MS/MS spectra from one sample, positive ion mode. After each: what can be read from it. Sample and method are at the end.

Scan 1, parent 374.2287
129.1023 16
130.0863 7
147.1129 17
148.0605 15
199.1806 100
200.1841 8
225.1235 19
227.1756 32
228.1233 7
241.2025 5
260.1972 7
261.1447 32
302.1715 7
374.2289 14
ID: [M+H]+ of C17H31N3O6; a weak lead is Leu-Ile-Glu, CCC(C)C(NC(=O)C(N)CC(C)C)C(=O)NC(CCC(=O)O)C(=O)O or something close to it. Confidence 0.51. RT = 1.4 min.
Possible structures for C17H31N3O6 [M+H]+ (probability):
  Leu-Leu-Glu, CC(C)CC(N)C(=O)NC(CC(C)C)C(=O)NC(CCC(=O)O)C(=O)O: 0.15
  Ile-Ile-Glu, CCC(C)C(N)C(=O)NC(C(=O)NC(CCC(=O)O)C(=O)O)C(C)CC: 0.06
  Ile-Leu-Glu, CCC(C)C(N)C(=O)NC(CC(C)C)C(=O)NC(CCC(=O)O)C(=O)O: 0.04
  Leu-Ile-Glu, CCC(C)C(NC(=O)C(N)CC(C)C)C(=O)NC(CCC(=O)O)C(=O)O: 0.03
  none of these: 0.72
Peaks:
  129.1023 C6H13N2O+
  130.0863 C6H12NO2+
  147.1129 C6H15N2O2+
  148.0605 C5H10NO4+
  199.1806 C11H23N2O+ (loss of C6H9NO5)
  225.1235 C11H17N2O3+ (loss of C6H15NO3)
  227.1756 C12H23N2O2+ (loss of C5H9NO4)
  228.1233 C11H18NO4+ (loss of C6H14N2O2)
  260.1972 C12H26N3O3+ (loss of C5H6O3)
  261.1447 C11H21N2O5+ (loss of C6H11NO)
  302.1715 C13H24N3O5+ (loss of C4H8O)
  374.2289 precursor

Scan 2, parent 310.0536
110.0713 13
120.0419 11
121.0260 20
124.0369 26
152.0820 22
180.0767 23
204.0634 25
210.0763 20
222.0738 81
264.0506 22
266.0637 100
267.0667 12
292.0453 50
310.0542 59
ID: Ion C11H13NNaO8+, likely [M+Na]+ of C11H13NO8; structure open. Confidence 0.89. RT = 1.5 min.
Peaks:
  120.0419 C5H7NNaO+ (loss of C6H6O7)
  121.0260 C5H6NaO2+ (loss of C6H7NO6)
  124.0369 C4H7NNaO2+ (loss of C7H6O6)
  204.0634 C9H11NNaO3+ (loss of C2H2O5)
  222.0738 C9H13NNaO4+ (loss of C2O4)
  266.0637 C10H13NNaO6+ (loss of CO2)
  310.0542 precursor

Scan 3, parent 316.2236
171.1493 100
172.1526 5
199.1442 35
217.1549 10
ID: [M+H]+ of C15H29N3O4; probably CC(C)C(N)C(=O)NC(C(=O)NC(C(=O)O)C(C)C)C(C)C or a near isomer. Confidence 0.72. RT = 1.6 min.
Possible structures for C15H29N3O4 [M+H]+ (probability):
  CC(C)C(N)C(=O)NC(C(=O)NC(C(=O)O)C(C)C)C(C)C: 0.72
  none of these: 0.28
Peaks:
  171.1493 C9H19N2O+ (loss of C6H11NO3)
  199.1442 C10H19N2O2+ (loss of C5H11NO2)
  217.1549 C10H21N2O3+ (loss of C5H9NO)

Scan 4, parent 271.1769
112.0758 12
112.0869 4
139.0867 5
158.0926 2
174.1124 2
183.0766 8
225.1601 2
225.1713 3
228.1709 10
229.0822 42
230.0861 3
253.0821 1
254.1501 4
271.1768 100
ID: Precursor loses HNCO to 228.1709. Small ions: 139.0867 C7H11N2O+, 112.0869 C5H10N3+, 112.0758 C6H10NO+. RT = 1.6 min

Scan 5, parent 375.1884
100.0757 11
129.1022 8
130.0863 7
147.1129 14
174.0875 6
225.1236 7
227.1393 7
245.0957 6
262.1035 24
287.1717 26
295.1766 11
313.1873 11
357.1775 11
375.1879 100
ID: Best ion formula, uncertain: C15H27N4O7+. Confidence 0.64. RT = 1.6 min.
Peaks:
  100.0757 C5H10NO+
  129.1022 C6H13N2O+
  130.0863 C6H12NO2+
  147.1129 C6H15N2O2+
  174.0875 C6H12N3O3+
  225.1236 C11H17N2O3+ (loss of C4H10N2O4)
  227.1393 C11H19N2O3+ (loss of C4H8N2O4)
  262.1035 C9H16N3O6+ (loss of C6H11NO)
  287.1717 C12H23N4O4+ (loss of C3H4O3)
  295.1766 C14H23N4O3+ (loss of CH4O4)
  313.1873 C14H25N4O4+ (loss of CH2O3)
  357.1775 C15H25N4O6+ (loss of H2O)
  375.1879 precursor

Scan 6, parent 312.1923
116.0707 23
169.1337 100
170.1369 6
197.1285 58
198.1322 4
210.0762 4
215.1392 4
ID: [M+H]+ of C15H25N3O4; a weak lead is Pro-Val-Pro, CC(C)C(NC(=O)C1CCCN1)C(=O)N1CCCC1C(=O)O or something close to it. Likely class: Carboxylic acids and derivatives. Confidence 0.52. RT = 1.8 min.
Possible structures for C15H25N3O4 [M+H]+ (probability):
  Pro-Val-Pro, CC(C)C(NC(=O)C1CCCN1)C(=O)N1CCCC1C(=O)O: 0.30
  Val-pro-pro, CC(C)C(N)C(=O)N1CCCC1C(=O)N1CCCC1C(=O)O: 0.11
  none of these: 0.59
Peaks:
  116.0707 C5H10NO2+ (loss of C10H16N2O2)
  169.1337 C9H17N2O+ (loss of C6H9NO3)
  197.1285 C10H17N2O2+ (loss of C5H9NO2)
  210.0762 C10H12NO4+ (loss of C5H14N2)

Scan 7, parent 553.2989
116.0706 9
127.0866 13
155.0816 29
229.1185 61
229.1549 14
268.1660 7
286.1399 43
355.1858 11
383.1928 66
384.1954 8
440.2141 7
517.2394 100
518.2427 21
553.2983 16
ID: Ion C25H41N6O8+, likely [M+H]+ of C25H40N6O8; structure open. Likely class: Polypeptides. Confidence 0.94. RT = 1.8 min.
Peaks:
  116.0706 C5H10NO2+
  127.0866 C6H11N2O+
  155.0816 C7H11N2O2+
  229.1185 C10H17N2O4+
  229.1549 C11H21N2O3+
  268.1660 C13H22N3O3+
  286.1399 C12H20N3O5+
  355.1858 C17H27N2O6+ (loss of C8H14N4O2)
  383.1928 C17H27N4O6+ (loss of C8H14N2O2)
  440.2141 C19H30N5O7+ (loss of C6H11NO)
  553.2983 precursor

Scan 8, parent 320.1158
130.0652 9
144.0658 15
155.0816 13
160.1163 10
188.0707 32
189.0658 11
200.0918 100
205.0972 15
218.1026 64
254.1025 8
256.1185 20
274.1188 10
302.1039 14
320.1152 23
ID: Best ion formula, uncertain: C13H22NO6S+. This ion alone may not settle the call. Confidence 0.84. RT = 1.8 min.
Peaks:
  130.0652 C9H8N+ (loss of C4H14O6S)
  144.0658 C6H10NO3+ (loss of C7H12O3S)
  160.1163 C8H18NS+ (loss of C5H4O6)
  188.0707 C11H10NO2+ (loss of C2H12O4S)
  200.0918 C9H14NO4+ (loss of C4H8O2S)
  218.1026 C9H16NO5+ (loss of C4H6OS)
  254.1025 C12H16NO5+ (loss of CH6OS)
  256.1185 C12H18NO5+ (loss of CH4OS)
  320.1152 precursor

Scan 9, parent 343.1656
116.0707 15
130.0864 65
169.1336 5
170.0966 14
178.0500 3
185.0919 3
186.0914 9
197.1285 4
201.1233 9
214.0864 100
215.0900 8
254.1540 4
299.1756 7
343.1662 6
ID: Best ion formula, uncertain: C19H23N2O4+. This ion alone may not settle the call. Confidence 0.52. RT = 1.8 min.
Peaks:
  116.0707 C5H10NO2+
  130.0864 C6H12NO2+
  169.1336 C9H17N2O+ (loss of C10H6O3)
  170.0966 C12H12N+ (loss of C7H11NO4)
  186.0914 C12H12NO+ (loss of C7H11NO3)
  201.1233 C9H17N2O3+ (loss of C10H6O)
  214.0864 C13H12NO2+ (loss of C6H11NO2)
  254.1540 C17H20NO+ (loss of C2H3NO3)
  299.1756 C18H23N2O2+ (loss of CO2)
  343.1662 precursor

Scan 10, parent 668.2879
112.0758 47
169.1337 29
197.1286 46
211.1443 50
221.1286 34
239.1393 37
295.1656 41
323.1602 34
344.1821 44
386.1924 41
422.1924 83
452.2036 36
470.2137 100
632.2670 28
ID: Precursor loses 2 H2O to 632.2670, C12H20O10 to 344.1821. Small ions: 169.1337 C9H17N2O+, 112.0758 C6H10NO+. RT = 1.9 min

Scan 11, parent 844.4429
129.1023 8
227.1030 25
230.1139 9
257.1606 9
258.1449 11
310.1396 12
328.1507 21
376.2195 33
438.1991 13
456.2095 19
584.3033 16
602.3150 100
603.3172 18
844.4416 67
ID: Best ion formula, uncertain: C36H62N9O14+. Confidence 0.68. RT = 1.9 min.
Peaks:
  129.1023 C6H13N2O+
  227.1030 C10H15N2O4+
  230.1139 C9H16N3O4+
  257.1606 C11H21N4O3+
  258.1449 C11H20N3O4+
  310.1396 C14H20N3O5+
  844.4416 precursor

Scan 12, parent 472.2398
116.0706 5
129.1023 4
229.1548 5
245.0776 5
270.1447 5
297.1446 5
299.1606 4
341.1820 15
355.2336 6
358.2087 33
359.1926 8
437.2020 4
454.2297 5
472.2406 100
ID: Best ion formula, uncertain: C20H34N5O8+. Confidence 0.72. RT = 2.0 min.
Peaks:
  116.0706 C5H10NO2+
  129.1023 C6H13N2O+
  229.1548 C11H21N2O3+
  245.0776 C9H13N2O6+
  270.1447 C12H20N3O4+
  297.1446 C14H21N2O5+ (loss of C6H13N3O3)
  299.1606 C14H23N2O5+ (loss of C6H11N3O3)
  341.1820 C15H25N4O5+ (loss of C5H9NO3)
  355.2336 C17H31N4O4+ (loss of C3H3NO4)
  358.2087 C15H28N5O5+ (loss of C5H6O3)
  359.1926 C15H27N4O6+ (loss of C5H7NO2)
  437.2020 C20H29N4O7+ (loss of H2O + NH3)
  454.2297 C20H32N5O7+ (loss of H2O)
  472.2406 precursor

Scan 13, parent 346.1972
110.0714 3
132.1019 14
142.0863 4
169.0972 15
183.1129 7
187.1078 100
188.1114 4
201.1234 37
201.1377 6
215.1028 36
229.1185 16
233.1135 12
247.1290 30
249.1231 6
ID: [M+H]+ of C15H27N3O6; a weak lead is Ile-Asp-Val, CCC(C)C(N)C(=O)NC(CC(=O)O)C(=O)NC(C(=O)O)C(C)C or something close to it. Likely class: Polypeptides. Confidence 0.51. RT = 2.0 min.
Peaks:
  132.1019 C6H14NO2+
  169.0972 C8H13N2O2+ (loss of C7H15NO4)
  183.1129 C9H15N2O2+ (loss of C6H13NO4)
  187.1078 C8H15N2O3+ (loss of C7H13NO3)
  201.1234 C9H17N2O3+ (loss of C6H11NO3)
  215.1028 C9H15N2O4+ (loss of C6H13NO2)
  229.1185 C10H17N2O4+ (loss of C5H11NO2)
  233.1135 C9H17N2O5+ (loss of C6H11NO)
  247.1290 C10H19N2O5+ (loss of C5H9NO)
  249.1231 C13H17N2O3+ (loss of C2H11NO3)

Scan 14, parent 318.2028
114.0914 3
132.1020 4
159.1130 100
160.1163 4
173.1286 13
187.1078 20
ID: Ion C14H28N3O5+, likely [M+H]+ of C14H27N3O5; structure open. Likely class: Carboxylic acids and derivatives. Confidence 1.00. RT = 2.0 min.
Possible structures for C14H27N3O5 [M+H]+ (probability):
  Ser-Val-Leu, CC(C)CC(NC(=O)C(NC(=O)C(N)CO)C(C)C)C(=O)O: 0.25
  Ser-Val-Ile, CCC(C)C(NC(=O)C(NC(=O)C(N)CO)C(C)C)C(=O)O: 0.12
  none of these: 0.63
Peaks:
  132.1020 C6H14NO2+ (loss of C8H14N2O3)
  159.1130 C7H15N2O2+ (loss of C7H13NO3)
  173.1286 C8H17N2O2+ (loss of C6H11NO3)
  187.1078 C8H15N2O3+ (loss of C6H13NO2)

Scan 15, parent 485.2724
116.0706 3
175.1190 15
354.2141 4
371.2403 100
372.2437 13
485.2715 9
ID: Best ion formula, uncertain: C21H37N6O7+. Confidence 0.59. RT = 2.1 min.
Peaks:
  175.1190 C6H15N4O2+
  371.2403 C16H31N6O4+ (loss of C5H6O3)
  485.2715 precursor

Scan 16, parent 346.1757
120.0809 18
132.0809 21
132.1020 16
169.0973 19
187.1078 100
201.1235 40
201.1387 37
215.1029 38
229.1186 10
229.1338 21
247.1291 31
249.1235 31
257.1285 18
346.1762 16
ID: Best ion formula, uncertain: C18H24N3O4+. This ion alone may not settle the call. Confidence 0.60. RT = 2.1 min.
Peaks:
  120.0809 C8H10N+
  132.0809 C9H10N+
  132.1020 C6H14NO2+
  169.0973 C8H13N2O2+ (loss of C10H11NO2)
  187.1078 C8H15N2O3+ (loss of C10H9NO)
  201.1235 C9H17N2O3+ (loss of C9H7NO)
  201.1387 C13H17N2+ (loss of C5H7NO4)
  215.1029 C9H15N2O4+ (loss of C9H9N)
  229.1186 C10H17N2O4+ (loss of C8H7N)
  229.1338 C14H17N2O+ (loss of C4H7NO3)
  249.1235 C13H17N2O3+ (loss of C5H7NO)
  257.1285 C15H17N2O2+ (loss of C3H7NO2)
  346.1762 precursor

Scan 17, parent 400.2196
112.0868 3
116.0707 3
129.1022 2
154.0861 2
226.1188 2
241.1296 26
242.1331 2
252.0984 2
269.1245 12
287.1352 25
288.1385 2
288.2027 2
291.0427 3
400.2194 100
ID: Best ion formula, uncertain: C17H30N5O6+. This ion alone may not settle the call. Confidence 0.63. RT = 2.1 min.
Peaks:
  112.0868 C5H10N3+
  116.0707 C5H10NO2+
  129.1022 C6H13N2O+
  154.0861 C8H12NO2+
  226.1188 C10H16N3O3+ (loss of C7H14N2O3)
  241.1296 C10H17N4O3+ (loss of C7H13NO3)
  252.0984 C11H14N3O4+ (loss of C6H16N2O2)
  269.1245 C11H17N4O4+ (loss of C6H13NO2)
  287.1352 C11H19N4O5+ (loss of C6H11NO)
  288.2027 C12H26N5O3+ (loss of C5H4O3)
  400.2194 precursor

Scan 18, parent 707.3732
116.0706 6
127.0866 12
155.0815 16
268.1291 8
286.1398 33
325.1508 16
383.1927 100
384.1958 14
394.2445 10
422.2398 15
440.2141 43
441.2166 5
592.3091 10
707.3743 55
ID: Ion C32H51N8O10+, likely [M+H]+ of C32H50N8O10; structure open. Confidence 0.90. RT = 2.1 min.
Peaks:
  116.0706 C5H10NO2+
  127.0866 C6H11N2O+
  155.0815 C7H11N2O2+
  268.1291 C12H18N3O4+
  286.1398 C12H20N3O5+
  440.2141 C19H30N5O7+
  592.3091 C27H42N7O8+ (loss of C5H9NO2)
  707.3743 precursor

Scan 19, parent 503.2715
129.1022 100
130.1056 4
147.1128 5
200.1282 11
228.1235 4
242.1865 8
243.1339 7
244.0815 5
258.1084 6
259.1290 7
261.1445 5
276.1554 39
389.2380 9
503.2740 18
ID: Ion C22H39N4O9+, likely [M+H]+ of C22H38N4O9; structure open. Confidence 0.86. RT = 2.2 min.
Peaks:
  129.1022 C6H13N2O+
  147.1128 C6H15N2O2+
  200.1282 C10H18NO3+
  228.1235 C11H18NO4+
  242.1865 C12H24N3O2+
  243.1339 C11H19N2O4+
  244.0815 C10H14NO6+
  258.1084 C10H16N3O5+
  259.1290 C11H19N2O5+
  261.1445 C11H21N2O5+
  276.1554 C11H22N3O5+
  503.2740 precursor

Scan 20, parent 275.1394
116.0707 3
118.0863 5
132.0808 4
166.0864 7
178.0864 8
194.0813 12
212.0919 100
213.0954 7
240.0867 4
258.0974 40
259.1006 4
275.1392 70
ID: Best ion formula, uncertain: C15H19N2O3+. A better scan would help confirm this. RT = 2.2 min

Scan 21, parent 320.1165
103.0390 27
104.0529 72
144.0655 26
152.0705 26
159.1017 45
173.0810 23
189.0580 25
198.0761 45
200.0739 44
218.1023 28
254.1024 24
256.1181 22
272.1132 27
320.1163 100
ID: Best ion formula, uncertain: C13H22NO6S+. Confidence 0.52. RT = 2.2 min.
Peaks:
  103.0390 C4H7O3+
  104.0529 C4H10NS+
  144.0655 C6H10NO3+ (loss of C7H12O3S)
  152.0705 C8H10NO2+ (loss of C5H12O4S)
  159.1017 C8H15O3+ (loss of C5H7NO3S)
  173.0810 C8H13O4+ (loss of C5H9NO2S)
  189.0580 C8H13O3S+ (loss of C5H9NO3)
  198.0761 C9H12NO4+ (loss of C4H10O2S)
  200.0739 C9H14NO2S+ (loss of C4H8O4)
  218.1023 C9H16NO5+ (loss of C4H6OS)
  254.1024 C12H16NO5+ (loss of CH6OS)
  256.1181 C12H18NO5+ (loss of CH4OS)
  272.1132 C12H18NO6+ (loss of CH4S)
  320.1163 precursor

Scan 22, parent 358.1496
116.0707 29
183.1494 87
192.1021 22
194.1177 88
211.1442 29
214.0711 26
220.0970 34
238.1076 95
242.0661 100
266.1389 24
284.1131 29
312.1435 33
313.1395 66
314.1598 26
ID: Ion C16H24NO8+, likely [M+H]+ of C16H23NO8; structure open. Confidence 0.70. RT = 2.2 min.
Peaks:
  116.0707 C5H10NO2+
  192.1021 C11H14NO2+ (loss of C5H10O6)
  194.1177 C11H16NO2+ (loss of C5H8O6)
  214.0711 C9H12NO5+ (loss of C7H12O3)
  220.0970 C12H14NO3+ (loss of C4H10O5)
  238.1076 C12H16NO4+ (loss of C4H8O4)
  242.0661 C10H12NO6+ (loss of C6H12O2)
  266.1389 C14H20NO4+ (loss of C2H4O4)
  284.1131 C13H18NO6+ (loss of C3H6O2)
  312.1435 C15H22NO6+ (loss of CH2O2)
  314.1598 C15H24NO6+ (loss of CO2)

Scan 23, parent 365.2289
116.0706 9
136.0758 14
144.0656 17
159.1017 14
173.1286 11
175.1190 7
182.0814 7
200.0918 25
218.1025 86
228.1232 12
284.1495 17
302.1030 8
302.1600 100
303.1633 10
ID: Small ions: 173.1286 C8H17N2O2+, 159.1017 C8H15O3+, 144.0656 C6H10NO3+, 136.0758 C8H10NO+, 116.0706 C5H10NO2+. Ranked ion formulas (unconfirmed): C16H33N2O7+ (78% of fragment height). RT = 2.3 min

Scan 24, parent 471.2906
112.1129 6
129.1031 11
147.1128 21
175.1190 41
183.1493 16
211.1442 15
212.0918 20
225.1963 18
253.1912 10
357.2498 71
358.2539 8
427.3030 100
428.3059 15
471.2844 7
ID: Small ions: 147.1128 C6H15N2O2+. RT = 2.3 min

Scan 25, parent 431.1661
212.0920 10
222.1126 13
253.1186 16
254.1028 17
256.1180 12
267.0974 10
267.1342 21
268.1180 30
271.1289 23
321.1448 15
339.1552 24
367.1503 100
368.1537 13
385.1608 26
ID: Ion C18H27N2O10+, likely [M+H]+ of C18H26N2O10; structure open. A better scan would help confirm this. Confidence 0.76. RT = 2.3 min.
Peaks:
  212.0920 C10H14NO4+
  222.1126 C12H16NO3+
  253.1186 C12H17N2O4+ (loss of C6H10O6)
  254.1028 C12H16NO5+ (loss of C6H11NO5)
  256.1180 C12H18NO5+ (loss of C6H9NO5)
  267.0974 C12H15N2O5+ (loss of C6H12O5)
  267.1342 C13H19N2O4+ (loss of C5H8O6)
  268.1180 C13H18NO5+ (loss of C5H9NO5)
  271.1289 C12H19N2O5+ (loss of C6H8O5)
  321.1448 C16H21N2O5+ (loss of C2H6O5)
  339.1552 C16H23N2O6+ (loss of C2H4O4)
  367.1503 C17H23N2O7+ (loss of CH2O2 + H2O)
  385.1608 C17H25N2O8+ (loss of CH2O2)

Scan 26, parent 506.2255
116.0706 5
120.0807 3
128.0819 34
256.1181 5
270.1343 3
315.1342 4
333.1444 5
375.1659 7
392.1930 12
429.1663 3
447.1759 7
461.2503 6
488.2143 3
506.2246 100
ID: Best ion formula, uncertain: C23H32N5O8+. Confidence 0.75. RT = 2.3 min.
Peaks:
  116.0706 C5H10NO2+
  120.0807 C8H10N+
  128.0819 C5H10N3O+
  256.1181 C12H18NO5+
  315.1342 C17H19N2O4+ (loss of C6H13N3O4)
  333.1444 C17H21N2O5+ (loss of C6H11N3O3)
  375.1659 C18H23N4O5+ (loss of C5H9NO3)
  392.1930 C18H26N5O5+ (loss of C5H6O3)
  429.1663 C22H25N2O7+ (loss of CH7N3O)
  447.1759 C22H27N2O8+ (loss of CH5N3)
  488.2143 C23H30N5O7+ (loss of H2O)
  506.2246 precursor

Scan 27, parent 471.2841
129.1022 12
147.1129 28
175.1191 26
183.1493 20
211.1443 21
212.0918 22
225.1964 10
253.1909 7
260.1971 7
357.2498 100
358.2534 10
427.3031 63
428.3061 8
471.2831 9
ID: Ion C22H39N4O7+, likely [M+H]+ of C22H38N4O7; structure open. Confidence 0.80. RT = 2.3 min.
Peaks:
  129.1022 C6H13N2O+
  147.1129 C6H15N2O2+
  175.1191 C6H15N4O2+
  183.1493 C10H19N2O+
  211.1443 C11H19N2O2+
  212.0918 C10H14NO4+
  225.1964 C13H25N2O+
  253.1909 C14H25N2O2+
  260.1971 C12H26N3O3+
  357.2498 C17H33N4O4+ (loss of C5H6O3)
  471.2831 precursor

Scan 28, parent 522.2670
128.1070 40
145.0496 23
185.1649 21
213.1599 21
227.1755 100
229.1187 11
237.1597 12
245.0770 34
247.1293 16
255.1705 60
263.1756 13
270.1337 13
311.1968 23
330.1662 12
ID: Small ions: 145.0496 C6H9O4+, 128.1070 C7H14NO+. RT = 2.4 min

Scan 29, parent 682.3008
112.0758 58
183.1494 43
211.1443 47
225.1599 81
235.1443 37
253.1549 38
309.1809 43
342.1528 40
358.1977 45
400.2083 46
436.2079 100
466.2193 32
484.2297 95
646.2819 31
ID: Small ions: 112.0758 C6H10NO+. Ranked ion formulas (unconfirmed): C28H48N3O16+ (100% of fragment height); C32H48N3O11S+ (100% of fragment height). RT = 2.4 min

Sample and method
Organism or sample type: Streptomyces sp. CF386
Mass spectrometer: Q Exactive
Extract: methanol-water (1:1)
Strain: Streptomyces sp. CF386
Method: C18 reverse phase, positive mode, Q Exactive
Material: culture supernatant
Medium: R2A
Study: Populus trees 153 microbial isolates
